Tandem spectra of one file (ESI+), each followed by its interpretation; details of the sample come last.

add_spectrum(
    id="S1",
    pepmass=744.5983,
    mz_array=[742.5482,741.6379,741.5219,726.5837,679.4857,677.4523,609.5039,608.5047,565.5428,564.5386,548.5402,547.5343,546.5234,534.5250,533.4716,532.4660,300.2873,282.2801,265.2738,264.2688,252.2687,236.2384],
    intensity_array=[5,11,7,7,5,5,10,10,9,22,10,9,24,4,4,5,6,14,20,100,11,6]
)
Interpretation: A weak lead: HexCer 36:1;O3, C42H81NO9, [M+H]+. Elutes at 10.7 min.
Peak assignments: 236.2384 C16H30N+; 252.2687 C17H34N+; 264.2688 C18H34N+; 282.2801 C18H36NO+; 534.5250 C35H68NO2+; 546.5234 C36H68NO2+ loss of C6H14O7; 548.5402 C36H70NO2+ loss of C6H12O7; 564.5386 C36H70NO3+ loss of C6H12O6

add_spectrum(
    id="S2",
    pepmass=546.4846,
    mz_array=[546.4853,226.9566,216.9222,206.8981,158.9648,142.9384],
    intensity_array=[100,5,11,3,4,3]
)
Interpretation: The ion is C33H65NNaO3+. This ion alone may not settle the call. Elutes at 10.9 min.

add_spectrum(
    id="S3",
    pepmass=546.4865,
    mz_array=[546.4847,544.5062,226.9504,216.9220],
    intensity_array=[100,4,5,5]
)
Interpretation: The ion is C33H65NNaO3+. This ion alone may not settle the call. Elutes at 11.0 min.

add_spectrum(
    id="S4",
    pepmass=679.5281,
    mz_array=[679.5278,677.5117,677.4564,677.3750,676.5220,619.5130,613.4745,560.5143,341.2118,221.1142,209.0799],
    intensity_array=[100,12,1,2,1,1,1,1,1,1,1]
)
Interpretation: Tentative composition C42H72NaO5+. Elutes at 11.3 min.

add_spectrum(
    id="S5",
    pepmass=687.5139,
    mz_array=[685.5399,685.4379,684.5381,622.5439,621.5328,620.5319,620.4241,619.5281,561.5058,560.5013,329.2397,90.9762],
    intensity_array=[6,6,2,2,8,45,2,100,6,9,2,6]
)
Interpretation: Reads as inorganic or metal-containing ion. Elutes at 11.3 min.

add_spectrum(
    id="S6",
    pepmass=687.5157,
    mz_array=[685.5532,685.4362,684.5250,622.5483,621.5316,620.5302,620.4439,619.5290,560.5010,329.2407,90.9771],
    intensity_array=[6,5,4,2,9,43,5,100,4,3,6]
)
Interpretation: Reads as inorganic or metal-containing ion. A better scan would help confirm this. Elutes at 11.3 min.

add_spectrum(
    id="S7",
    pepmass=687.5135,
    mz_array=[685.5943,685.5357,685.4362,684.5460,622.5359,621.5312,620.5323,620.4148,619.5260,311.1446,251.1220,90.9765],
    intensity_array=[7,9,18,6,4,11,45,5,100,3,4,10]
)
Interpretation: Reads as inorganic or metal-containing ion. Elutes at 11.3 min.

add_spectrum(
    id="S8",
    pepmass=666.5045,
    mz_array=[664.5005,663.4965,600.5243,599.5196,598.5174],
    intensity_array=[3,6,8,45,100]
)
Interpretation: Reads as inorganic or metal-containing ion. A better scan would help confirm this. Elutes at 11.4 min.

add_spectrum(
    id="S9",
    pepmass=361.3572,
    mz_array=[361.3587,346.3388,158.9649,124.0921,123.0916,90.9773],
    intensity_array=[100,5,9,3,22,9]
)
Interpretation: Tentative composition C24H45N2+. A better scan would help confirm this. Elutes at 11.5 min.

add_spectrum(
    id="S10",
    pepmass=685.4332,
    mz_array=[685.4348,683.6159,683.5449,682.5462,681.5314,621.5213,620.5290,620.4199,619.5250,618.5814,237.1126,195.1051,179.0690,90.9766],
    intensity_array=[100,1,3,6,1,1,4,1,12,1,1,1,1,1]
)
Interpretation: Tentative composition C42H63NaO4P+. This ion alone may not settle the call. Elutes at 11.6 min.

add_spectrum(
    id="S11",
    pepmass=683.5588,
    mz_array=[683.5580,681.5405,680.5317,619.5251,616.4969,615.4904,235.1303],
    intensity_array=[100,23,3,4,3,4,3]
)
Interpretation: Reads as inorganic or metal-containing ion. Elutes at 12.0 min.

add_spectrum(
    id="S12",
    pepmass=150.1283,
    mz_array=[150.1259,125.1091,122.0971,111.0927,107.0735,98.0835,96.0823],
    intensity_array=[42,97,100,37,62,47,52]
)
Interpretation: Tentative composition C10H16N+. A better scan would help confirm this. Elutes at 12.1 min.

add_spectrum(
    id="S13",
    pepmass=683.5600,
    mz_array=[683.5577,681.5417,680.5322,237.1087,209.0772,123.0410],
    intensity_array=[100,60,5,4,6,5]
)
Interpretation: Candidate ion formulas, none certain: C39H75N2O7+, score 0.10. Elutes at 12.1 min.

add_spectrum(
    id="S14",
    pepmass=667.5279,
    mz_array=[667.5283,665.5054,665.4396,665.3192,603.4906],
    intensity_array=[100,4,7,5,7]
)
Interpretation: Reads as inorganic or metal-containing ion. A better scan would help confirm this. Elutes at 12.2 min.

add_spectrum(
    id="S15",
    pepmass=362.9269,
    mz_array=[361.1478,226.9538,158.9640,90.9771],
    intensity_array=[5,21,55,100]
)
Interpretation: Reads as inorganic or metal-containing ion. Elutes at 12.3 min.

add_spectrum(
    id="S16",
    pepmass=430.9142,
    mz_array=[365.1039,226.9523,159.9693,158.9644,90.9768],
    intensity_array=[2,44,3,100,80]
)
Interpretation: Reads as salt cluster ion (C6H6O12Na7+). Elutes at 12.3 min.

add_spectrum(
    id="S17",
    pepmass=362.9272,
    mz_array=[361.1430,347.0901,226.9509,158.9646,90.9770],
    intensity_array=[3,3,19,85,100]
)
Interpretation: Reads as inorganic or metal-containing ion. Elutes at 12.3 min.

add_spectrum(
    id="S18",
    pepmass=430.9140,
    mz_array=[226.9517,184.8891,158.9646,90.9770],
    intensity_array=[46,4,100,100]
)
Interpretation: Reads as salt cluster ion (C6H6O12Na7+). Elutes at 12.4 min.

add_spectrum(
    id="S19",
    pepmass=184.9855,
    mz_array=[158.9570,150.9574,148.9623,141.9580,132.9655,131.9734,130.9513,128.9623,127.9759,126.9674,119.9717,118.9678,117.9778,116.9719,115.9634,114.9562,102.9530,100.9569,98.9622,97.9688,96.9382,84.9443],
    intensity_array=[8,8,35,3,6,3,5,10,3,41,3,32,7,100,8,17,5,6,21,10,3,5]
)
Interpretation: Reads as inorganic or metal-containing ion. Elutes at 12.4 min.

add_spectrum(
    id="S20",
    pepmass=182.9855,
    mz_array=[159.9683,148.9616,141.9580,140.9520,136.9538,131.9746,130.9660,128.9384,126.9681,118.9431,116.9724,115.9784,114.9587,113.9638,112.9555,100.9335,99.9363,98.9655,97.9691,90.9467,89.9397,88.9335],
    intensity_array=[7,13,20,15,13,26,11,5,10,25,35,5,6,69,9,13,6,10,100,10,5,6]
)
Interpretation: Reads as inorganic or metal-containing ion. Elutes at 12.5 min.

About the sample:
Species: Kyphosus
Mass spectrometer: maXis
Study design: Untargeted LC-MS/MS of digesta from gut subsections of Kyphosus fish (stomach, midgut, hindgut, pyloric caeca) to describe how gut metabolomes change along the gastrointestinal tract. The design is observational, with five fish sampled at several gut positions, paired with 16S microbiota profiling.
Run details: gut section: midgut 1; method: polar C18, ESI positive, DDA, maXis HD; material: gut digesta; extract: 50% MeOH/H2O
Study: Fishgut Samples from Kona June 2019
